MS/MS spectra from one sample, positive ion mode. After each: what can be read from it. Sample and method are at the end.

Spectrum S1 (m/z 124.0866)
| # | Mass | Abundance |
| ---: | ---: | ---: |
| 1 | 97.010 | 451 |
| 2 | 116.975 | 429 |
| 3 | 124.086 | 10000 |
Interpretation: The ion is C6H10N3+. This scan alone may not settle the call. Eluted at 7.3 min.

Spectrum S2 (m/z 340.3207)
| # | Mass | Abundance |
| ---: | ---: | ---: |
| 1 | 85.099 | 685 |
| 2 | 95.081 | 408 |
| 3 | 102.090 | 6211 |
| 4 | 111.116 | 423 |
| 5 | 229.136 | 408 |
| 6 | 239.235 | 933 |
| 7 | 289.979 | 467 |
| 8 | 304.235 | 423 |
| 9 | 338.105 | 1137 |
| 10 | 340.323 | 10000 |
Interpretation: Candidate ion formulas, none certain: C21H42NO2+ 0.08. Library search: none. Eluted at 7.1 min.

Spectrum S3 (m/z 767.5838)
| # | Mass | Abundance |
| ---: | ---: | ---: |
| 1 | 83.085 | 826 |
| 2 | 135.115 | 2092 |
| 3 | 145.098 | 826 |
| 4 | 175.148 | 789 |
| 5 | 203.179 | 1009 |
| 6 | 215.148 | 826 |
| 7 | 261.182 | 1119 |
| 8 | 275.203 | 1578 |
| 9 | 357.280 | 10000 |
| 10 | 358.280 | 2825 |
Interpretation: C48H79O7+; most likely C48H78O7 as [M+H]+. No structure assigned. Class: Steroids and steroid derivatives. Confidence 0.72. Eluted at 7.6 min.
Peak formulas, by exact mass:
m/z 357.280 C24H37O2+
m/z 203.179 C15H23+
m/z 175.148 C13H19+
m/z 83.085 C6H11+

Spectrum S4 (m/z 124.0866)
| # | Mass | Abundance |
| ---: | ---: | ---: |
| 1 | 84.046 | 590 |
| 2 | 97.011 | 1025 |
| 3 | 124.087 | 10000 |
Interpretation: The ion is C6H10N3+. This scan alone may not settle the call. Eluted at 7.4 min.

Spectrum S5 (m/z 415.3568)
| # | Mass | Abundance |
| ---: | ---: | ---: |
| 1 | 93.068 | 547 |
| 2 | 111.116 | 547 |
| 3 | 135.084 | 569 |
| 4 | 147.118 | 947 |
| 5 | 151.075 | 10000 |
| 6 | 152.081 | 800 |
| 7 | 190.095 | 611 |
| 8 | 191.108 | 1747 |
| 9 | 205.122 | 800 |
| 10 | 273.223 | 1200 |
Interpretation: Best ion formula, uncertain: C28H47O2+. This scan alone may not settle the call. Confidence 0.81. Eluted at 7.2 min.
Possible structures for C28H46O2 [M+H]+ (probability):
10% dehydro-gamma-tocopherol, Cc1c(O)cc2c(c1C)OC(C)(CCCC(C)CCCC(C)CCCC(C)C)C=C2
6% CC(=CCCC1(C)CCc2cc(O)c(C)c(C)c2O1)CCCC(C)CCCC(C)C
6% CC(C)=CCCC(C)CCCC(C)CCCC1(C)CCc2cc(O)c(C)c(C)c2O1
4% CC(=CCCC(C)CCCC1(C)CCc2c(C)c(O)cc(C)c2O1)CCCC(C)C
4% CC(=CCCC(C)CCCC1(C)CCc2cc(O)c(C)c(C)c2O1)CCCC(C)C
70% none of these
Peak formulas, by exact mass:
m/z 205.122 C13H17O2+
m/z 151.075 C9H11O2+
m/z 111.116 C8H15+

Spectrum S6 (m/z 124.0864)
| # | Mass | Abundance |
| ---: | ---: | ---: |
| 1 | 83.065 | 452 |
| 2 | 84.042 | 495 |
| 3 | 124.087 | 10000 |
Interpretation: The ion is C6H10N3+. This scan alone may not settle the call. Eluted at 7.5 min.

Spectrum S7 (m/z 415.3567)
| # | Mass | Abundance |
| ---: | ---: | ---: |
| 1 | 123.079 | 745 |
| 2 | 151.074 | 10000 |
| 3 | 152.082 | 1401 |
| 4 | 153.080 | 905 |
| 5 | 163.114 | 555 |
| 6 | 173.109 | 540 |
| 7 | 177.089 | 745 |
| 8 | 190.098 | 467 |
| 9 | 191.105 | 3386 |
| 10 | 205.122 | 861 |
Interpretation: Best ion formula, uncertain: C28H47O2+. This scan alone may not settle the call. Confidence 0.81. Eluted at 7.2 min.
Possible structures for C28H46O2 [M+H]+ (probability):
10% dehydro-gamma-tocopherol, Cc1c(O)cc2c(c1C)OC(C)(CCCC(C)CCCC(C)CCCC(C)C)C=C2
6% CC(=CCCC1(C)CCc2cc(O)c(C)c(C)c2O1)CCCC(C)CCCC(C)C
6% CC(C)=CCCC(C)CCCC(C)CCCC1(C)CCc2cc(O)c(C)c(C)c2O1
4% CC(=CCCC(C)CCCC1(C)CCc2c(C)c(O)cc(C)c2O1)CCCC(C)C
4% CC(=CCCC(C)CCCC1(C)CCc2cc(O)c(C)c(C)c2O1)CCCC(C)C
70% none of these
Peak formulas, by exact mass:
m/z 205.122 C13H17O2+
m/z 191.105 C12H15O2+
m/z 152.082 C9H12O2+•
m/z 151.074 C9H11O2+
m/z 123.079 C8H11O+

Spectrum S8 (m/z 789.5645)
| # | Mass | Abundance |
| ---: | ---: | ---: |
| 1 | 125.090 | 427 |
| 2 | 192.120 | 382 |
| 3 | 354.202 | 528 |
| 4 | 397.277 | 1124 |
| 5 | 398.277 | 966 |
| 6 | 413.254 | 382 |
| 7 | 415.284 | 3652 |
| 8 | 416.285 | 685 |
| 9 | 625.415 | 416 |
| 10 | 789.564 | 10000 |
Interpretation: Tentatively CC(CCC(=O)OC1CCC2(C)C(CCC3C2CC(O)C2(C)C(C(C)CCC(=O)O)CCC32)C1)C1CCC2C3CCC4CC(O)CCC4(C)C3CC(O)C12C or a related isomer (C48H78O7, [M+Na]+). Confidence 0.50. Eluted at 7.6 min.
Possible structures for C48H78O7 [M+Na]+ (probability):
5% CC(CCC(=O)O)C1CCC2C3C(O)CC4CC(OC(=O)CCC(C)C5CCC6C7CCC8CC(O)CCC8(C)C7CC(O)C56C)CCC4(C)C3CCC12C
5% CC(CCC(=O)OC1CCC2(C)C(C1)CC(O)C1C2CCC2(C)C(C(C)CCC(=O)O)CCC12)C1CCC2C3C(O)CC4CC(O)CCC4(C)C3CCC12C
4% CC(CCC(=O)OC1CCC2(C)C(CCC3C2CC(O)C2(C)C(C(C)CCC(=O)O)CCC32)C1)C1CCC2C3CCC4CC(O)CCC4(C)C3CC(O)C12C
4% CC(CCC(=O)OC1CC2C(CCC3CC(O)CCC32C)C2CCC(C(C)CCC(=O)O)C12C)C1CCC2C3CCC4CC(O)CCC4(C)C3CC(O)C12C
82% none of these
Peak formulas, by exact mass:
m/z 789.564 C48H78NaO7+ (precursor)
m/z 415.284 C26H39O4+
m/z 413.254 C22H37O7+
m/z 398.277 C24H39NaO3+•
m/z 354.202 C19H30O6+•

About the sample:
Organism or sample type: Homo sapiens
Instrument: maXis
Run details: clinical group: liver cirrhosis; extract: methanol-water (1:1); material: feces; method: reverse phase C18, ESI positive, maXis II
Project: twin study
